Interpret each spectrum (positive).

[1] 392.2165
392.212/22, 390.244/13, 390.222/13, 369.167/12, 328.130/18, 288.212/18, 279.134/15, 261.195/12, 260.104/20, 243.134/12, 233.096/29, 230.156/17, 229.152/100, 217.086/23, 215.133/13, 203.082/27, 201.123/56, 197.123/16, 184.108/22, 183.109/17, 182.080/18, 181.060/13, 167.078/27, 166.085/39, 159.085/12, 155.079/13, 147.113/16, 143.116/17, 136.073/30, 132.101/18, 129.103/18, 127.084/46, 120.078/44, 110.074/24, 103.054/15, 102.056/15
Ion C20H30N3O5+, likely [M+H]+ of C20H29N3O5; structure open. A better scan would help confirm this. RT 3.1 min.
Structure candidates for C20H29N3O5 [M+H]+, most likely first: 0.15 Tyr-Pro-Ile, CCC(C)C(NC(=O)C1CCCN1C(=O)C(N)Cc1ccc(O)cc1)C(=O)O | 0.08 Tyr-Pro-Leu, CC(C)CC(NC(=O)C1CCCN1C(=O)C(N)Cc1ccc(O)cc1)C(=O)O | 0.77 none of these
Annotated peaks: 392.212 C20H30N3O5+ precursor | 261.195 C16H25N2O+ | 260.104 C18H14NO+ | 233.096 C17H13O+ | 229.152 C11H21N2O3+ | 217.086 C13H13O3+ | 203.082 C16H11+ | 201.123 C9H17N2O3+ | 182.080 C9H12NO3+ | 181.060 C8H9N2O3+ | 166.085 C9H12NO2+ | 155.079 C7H11N2O2+ | 147.113 C6H15N2O2+ | 143.116 C7H15N2O+ | 132.101 C6H14NO2+ | 120.078 C8H10N+ | 103.054 C8H7+ | 102.056 C4H8NO2+

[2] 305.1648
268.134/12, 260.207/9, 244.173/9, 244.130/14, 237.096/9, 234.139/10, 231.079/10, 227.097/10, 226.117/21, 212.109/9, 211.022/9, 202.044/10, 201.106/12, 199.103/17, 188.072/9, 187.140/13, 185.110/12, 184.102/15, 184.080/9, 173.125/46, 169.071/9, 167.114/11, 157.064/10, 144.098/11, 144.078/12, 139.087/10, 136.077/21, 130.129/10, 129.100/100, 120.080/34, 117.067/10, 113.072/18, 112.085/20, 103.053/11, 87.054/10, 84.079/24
Low-mass fragments fit 120.080 C8H10N+, 87.054 C3H7N2O+, 84.079 C5H10N+. RT 3.1 min.

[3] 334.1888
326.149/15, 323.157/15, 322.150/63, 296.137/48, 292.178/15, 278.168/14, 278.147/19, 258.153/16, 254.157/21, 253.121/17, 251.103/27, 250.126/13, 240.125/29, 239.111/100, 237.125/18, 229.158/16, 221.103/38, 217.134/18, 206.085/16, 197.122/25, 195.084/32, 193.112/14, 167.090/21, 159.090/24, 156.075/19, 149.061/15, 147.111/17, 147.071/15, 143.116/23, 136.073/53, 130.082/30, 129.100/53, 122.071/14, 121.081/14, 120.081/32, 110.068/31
Losses from the precursor: C2H2O to 292.178. Low-mass fragments fit 120.081 C8H10N+. RT 3.0 min.

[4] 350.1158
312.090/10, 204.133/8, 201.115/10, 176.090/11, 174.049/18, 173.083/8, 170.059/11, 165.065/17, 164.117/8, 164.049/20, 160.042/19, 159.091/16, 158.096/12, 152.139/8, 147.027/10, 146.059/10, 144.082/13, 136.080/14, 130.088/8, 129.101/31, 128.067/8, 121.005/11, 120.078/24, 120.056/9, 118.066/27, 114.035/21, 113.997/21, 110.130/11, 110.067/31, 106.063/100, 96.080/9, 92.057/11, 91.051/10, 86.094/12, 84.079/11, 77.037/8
[M+H]+ of C16H19N3O4S; probably Ampicillin, CC1(C)SC2C(NC(=O)C(N)c3ccccc3)C(=O)N2C1C(=O)O or a near isomer. RT 3.0 min.
Structure candidates for C16H19N3O4S [M+H]+, most likely first: 0.78 Ampicillin, CC1(C)SC2C(NC(=O)C(N)c3ccccc3)C(=O)N2C1C(=O)O | 0.04 CC1(C)SC(=O)C(NC(=O)C(N)c2ccccc2)=CNC1C(=O)O | 0.04 CC1(C)SC(C2NC(=O)C(c3ccccc3)NC2=O)NC1C(=O)O | 0.03 CC1(C(=O)O)CSC2C(NC(=O)C(N)c3ccccc3)C(=O)N2C1 | 0.11 none of these
Annotated peaks: 176.090 C7H14NO4+ | 174.049 C5H8N3O4+ | 165.065 C8H9N2O2+ | 164.117 C9H14N3+ | 160.042 C6H10NO2S+ | 159.091 C10H11N2+ | 158.096 C11H12N+ | 146.059 C9H8NO+ | 144.082 C7H14NS+ | 129.101 C6H13N2O+ | 121.005 C2H5N2O2S+ | 118.066 C8H8N+ | 106.063 C7H8N+ | 96.080 C6H10N+ | 86.094 C5H12N+ | 84.079 C5H10N+ | 77.037 C6H5+

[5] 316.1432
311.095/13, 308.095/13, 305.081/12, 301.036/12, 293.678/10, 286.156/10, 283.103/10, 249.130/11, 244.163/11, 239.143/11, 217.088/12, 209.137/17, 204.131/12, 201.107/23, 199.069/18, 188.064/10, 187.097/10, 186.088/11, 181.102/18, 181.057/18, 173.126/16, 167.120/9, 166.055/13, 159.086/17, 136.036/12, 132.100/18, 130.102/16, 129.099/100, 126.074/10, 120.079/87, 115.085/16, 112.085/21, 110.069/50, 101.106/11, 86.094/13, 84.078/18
Low-mass fragments fit 115.085 C5H11N2O+, 101.106 C5H13N2+. RT 3.0 min.

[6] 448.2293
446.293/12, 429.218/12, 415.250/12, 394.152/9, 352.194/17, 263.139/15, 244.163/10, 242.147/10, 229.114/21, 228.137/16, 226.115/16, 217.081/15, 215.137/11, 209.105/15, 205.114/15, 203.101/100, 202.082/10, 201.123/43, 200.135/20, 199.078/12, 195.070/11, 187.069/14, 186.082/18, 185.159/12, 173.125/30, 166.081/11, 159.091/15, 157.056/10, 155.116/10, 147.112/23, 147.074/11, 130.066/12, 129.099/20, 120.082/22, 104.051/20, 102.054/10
Low-mass fragments fit 147.074 C5H11N2O3+, 102.054 C4H8NO2+. RT 3.1 min.

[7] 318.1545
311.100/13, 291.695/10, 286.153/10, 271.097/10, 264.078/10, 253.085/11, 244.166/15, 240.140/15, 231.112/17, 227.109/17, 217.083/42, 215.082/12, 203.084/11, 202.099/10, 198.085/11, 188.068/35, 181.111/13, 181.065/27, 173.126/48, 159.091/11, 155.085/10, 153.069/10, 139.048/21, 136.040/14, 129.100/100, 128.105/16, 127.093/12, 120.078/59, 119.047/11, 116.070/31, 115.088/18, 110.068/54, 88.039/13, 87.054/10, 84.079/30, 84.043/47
Low-mass fragments fit 155.085 C12H11+, 116.070 C5H10NO2+, 88.039 C3H6NO2+, 87.054 C3H7N2O+, 84.079 C5H10N+. RT 3.0 min.

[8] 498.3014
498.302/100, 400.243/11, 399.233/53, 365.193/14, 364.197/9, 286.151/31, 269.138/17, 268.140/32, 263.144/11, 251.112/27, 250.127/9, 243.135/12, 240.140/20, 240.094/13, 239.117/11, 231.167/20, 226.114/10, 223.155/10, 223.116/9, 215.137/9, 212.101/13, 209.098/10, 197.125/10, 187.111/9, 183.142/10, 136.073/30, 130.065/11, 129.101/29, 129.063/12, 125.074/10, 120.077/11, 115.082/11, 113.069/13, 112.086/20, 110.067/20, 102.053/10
Ion C22H40N7O6+, likely [M+H]+ of C22H39N7O6; structure open. A better scan would help confirm this. RT 3.1 min.
Structure candidates for C22H39N7O6 [M+H]+, most likely first: 0.11 CC(C)CC(NC(=O)C(CCCNC(=N)N)NC(=O)C1CCC(=O)N1)C(=O)NC(C(=O)O)C(C)C (in silico) | 0.04 CCC(C)C(NC(=O)C(CCCNC(=N)N)NC(=O)C1CCC(=O)N1)C(=O)NC(C(=O)O)C(C)C (in silico) | 0.85 none of these
Annotated peaks: 498.302 C22H40N7O6+ precursor | 399.233 C17H31N6O5+ | 364.197 C17H26N5O4+ | 268.140 C11H18N5O3+ | 263.144 C8H19N6O4+ | 251.112 C11H15N4O3+ | 240.094 C5H14N5O6+ | 239.117 C15H15N2O+ | 226.114 C5H16N5O5+ | 215.137 C10H19N2O3+ | 212.101 C9H14N3O3+ | 187.111 C13H15O+ | 130.065 C9H8N+ | 129.101 C6H13N2O+ | 112.086 C5H10N3+

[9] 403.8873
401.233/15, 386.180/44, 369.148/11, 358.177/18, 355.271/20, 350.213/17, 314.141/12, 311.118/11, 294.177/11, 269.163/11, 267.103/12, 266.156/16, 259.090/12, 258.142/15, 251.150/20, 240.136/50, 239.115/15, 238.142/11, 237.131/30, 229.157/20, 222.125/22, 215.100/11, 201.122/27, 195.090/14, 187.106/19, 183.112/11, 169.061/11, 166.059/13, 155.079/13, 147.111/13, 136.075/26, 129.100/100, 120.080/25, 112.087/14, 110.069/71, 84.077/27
Low-mass fragments fit 147.111 C6H15N2O2+, 120.080 C8H10N+. RT 2.9 min.

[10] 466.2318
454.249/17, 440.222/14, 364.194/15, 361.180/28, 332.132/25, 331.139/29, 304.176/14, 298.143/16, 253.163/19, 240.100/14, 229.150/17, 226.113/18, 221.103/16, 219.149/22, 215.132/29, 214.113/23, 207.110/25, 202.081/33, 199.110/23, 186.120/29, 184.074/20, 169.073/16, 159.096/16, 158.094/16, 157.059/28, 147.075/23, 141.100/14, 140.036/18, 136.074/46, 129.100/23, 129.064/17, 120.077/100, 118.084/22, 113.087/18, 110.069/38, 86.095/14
Ion C21H32N5O7+, likely [M+H]+ of C21H31N5O7; structure open. A better scan would help confirm this. RT 3.1 min.
Structure candidates for C21H31N5O7 [M+H]+, most likely first: 0.11 CC(C)C(NC(=O)C(Cc1ccccc1)NC(=O)C(CO)NC(=O)C(N)CC(N)=O)C(=O)O (in silico) | 0.89 none of these
Annotated peaks: 364.194 C17H26N5O4+ | 332.132 C15H18N5O4+ | 331.139 C16H19N4O4+ | 304.176 C15H22N5O2+ | 298.143 C18H20NO3+ | 240.100 C15H14NO2+ | 226.113 C5H16N5O5+ | 221.103 C10H13N4O2+ | 219.149 C13H19N2O+ | 202.081 C7H12N3O4+ | 199.110 C14H15O+ | 169.073 C11H9N2+ | 158.094 C11H12N+ | 157.059 C6H9N2O3+ | 147.075 C5H11N2O3+ | 141.100 C7H13N2O+ | 136.074 C8H10NO+ | 129.064 C5H9N2O2+ | 118.084 C5H12NO2+ | 86.095 C5H12N+

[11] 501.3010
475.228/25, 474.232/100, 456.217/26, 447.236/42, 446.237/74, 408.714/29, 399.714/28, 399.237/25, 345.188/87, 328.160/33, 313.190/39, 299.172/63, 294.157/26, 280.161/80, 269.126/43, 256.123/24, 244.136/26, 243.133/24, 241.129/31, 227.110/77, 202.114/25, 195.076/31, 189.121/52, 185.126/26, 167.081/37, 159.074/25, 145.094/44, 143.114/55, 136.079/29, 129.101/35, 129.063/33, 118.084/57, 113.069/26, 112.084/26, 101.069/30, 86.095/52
Ion formula probably C22H41N6O7+. This spectrum alone may not be enough to confirm it. RT 3.0 min.
Annotated peaks: 328.160 C13H22N5O5+ | 313.190 C19H25N2O2+ | 269.126 C16H17N2O2+ | 256.123 C6H18N5O6+ | 241.129 C10H17N4O3+ | 195.076 C9H11N2O3+ | 185.126 C9H17N2O2+ | 167.081 C8H11N2O2+ | 129.101 C6H13N2O+ | 113.069 C5H9N2O+ | 101.069 C4H9N2O+ | 86.095 C5H12N+

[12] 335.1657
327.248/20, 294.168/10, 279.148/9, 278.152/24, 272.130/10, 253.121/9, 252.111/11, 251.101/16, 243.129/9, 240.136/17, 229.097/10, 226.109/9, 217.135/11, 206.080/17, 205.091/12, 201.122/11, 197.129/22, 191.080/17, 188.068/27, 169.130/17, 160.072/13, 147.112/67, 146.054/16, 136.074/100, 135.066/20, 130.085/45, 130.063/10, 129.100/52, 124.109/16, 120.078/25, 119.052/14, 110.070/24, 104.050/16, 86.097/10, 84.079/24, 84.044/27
Low-mass fragments fit 104.050 C7H6N+, 86.097 C5H12N+, 84.079 C5H10N+, 84.044 C4H6NO+. RT 3.1 min.

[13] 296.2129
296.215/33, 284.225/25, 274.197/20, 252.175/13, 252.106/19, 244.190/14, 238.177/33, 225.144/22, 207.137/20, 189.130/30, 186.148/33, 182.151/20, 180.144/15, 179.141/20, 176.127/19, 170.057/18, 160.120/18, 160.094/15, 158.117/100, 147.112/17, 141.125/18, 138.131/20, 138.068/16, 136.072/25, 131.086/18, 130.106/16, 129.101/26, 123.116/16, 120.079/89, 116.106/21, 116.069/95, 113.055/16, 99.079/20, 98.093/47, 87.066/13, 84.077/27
Low-mass fragments fit 131.086 C10H11+. RT 3.1 min.

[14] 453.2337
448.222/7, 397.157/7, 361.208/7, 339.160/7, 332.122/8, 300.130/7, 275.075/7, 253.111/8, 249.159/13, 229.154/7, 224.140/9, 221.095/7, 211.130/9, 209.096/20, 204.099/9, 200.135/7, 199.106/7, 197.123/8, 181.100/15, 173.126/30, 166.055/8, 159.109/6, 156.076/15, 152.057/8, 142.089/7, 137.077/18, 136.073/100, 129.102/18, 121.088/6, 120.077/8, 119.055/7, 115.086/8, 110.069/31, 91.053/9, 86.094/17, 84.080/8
Tentatively CC(C)CC(NC(=O)C(N)CO)C(=O)NC(Cc1ccc(O)cc1)C(=O)NC(C)C(=O)O or a related isomer (C21H32N4O7, [M+H]+). A better scan would help confirm this. RT 3.0 min.
Structure candidates for C21H32N4O7 [M+H]+, most likely first: 0.13 CC(C)CC(NC(=O)C(N)CO)C(=O)NC(Cc1ccc(O)cc1)C(=O)NC(C)C(=O)O | 0.03 CCC(C)C(NC(=O)C(N)CO)C(=O)NC(Cc1ccc(O)cc1)C(=O)NC(C)C(=O)O (in silico) | 0.84 none of these
Annotated peaks: 253.111 C7H17N4O6+ | 249.159 C14H21N2O2+ | 229.154 C11H21N2O3+ | 224.140 C16H18N+ | 221.095 C16H13O+ | 211.130 C12H19O3+ | 209.096 C15H13O+ | 199.106 C9H15N2O3+ | 197.123 C5H17N4O4+ | 181.100 C14H13+ | 173.126 C8H17N2O2+ | 156.076 C6H10N3O2+ | 129.102 C6H13N2O+ | 115.086 C5H11N2O+ | 110.069 C5H8N3+ | 91.053 C7H7+ | 86.094 C5H12N+ | 84.080 C5H10N+

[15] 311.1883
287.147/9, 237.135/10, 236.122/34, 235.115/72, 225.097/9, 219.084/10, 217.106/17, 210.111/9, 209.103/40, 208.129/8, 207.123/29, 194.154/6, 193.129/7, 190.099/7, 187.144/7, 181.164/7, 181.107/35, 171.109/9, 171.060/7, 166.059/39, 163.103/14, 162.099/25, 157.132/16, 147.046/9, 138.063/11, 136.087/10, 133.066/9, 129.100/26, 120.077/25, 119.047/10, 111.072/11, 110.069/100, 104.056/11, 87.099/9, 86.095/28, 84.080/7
Low-mass fragments fit 86.095 C5H12N+, 84.080 C5H10N+. RT 3.2 min.

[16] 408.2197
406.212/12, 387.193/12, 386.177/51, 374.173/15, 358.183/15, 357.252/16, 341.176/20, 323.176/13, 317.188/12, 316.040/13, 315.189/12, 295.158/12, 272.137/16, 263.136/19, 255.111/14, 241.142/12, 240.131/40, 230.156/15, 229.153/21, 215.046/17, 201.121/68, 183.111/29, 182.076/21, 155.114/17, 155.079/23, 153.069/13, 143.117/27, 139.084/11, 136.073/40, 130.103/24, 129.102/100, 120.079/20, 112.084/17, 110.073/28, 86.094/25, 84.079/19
Low-mass fragments fit 84.079 C5H10N+. RT 3.0 min.

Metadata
Organism or sample type: Homo sapiens
Mass spectrometer: maXis
Method: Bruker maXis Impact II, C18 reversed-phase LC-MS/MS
Extract: ethyl acetate and methanol
Material: sputum
Clinical group: cystic fibrosis
Study: Longitudinal CF Sputum Samples
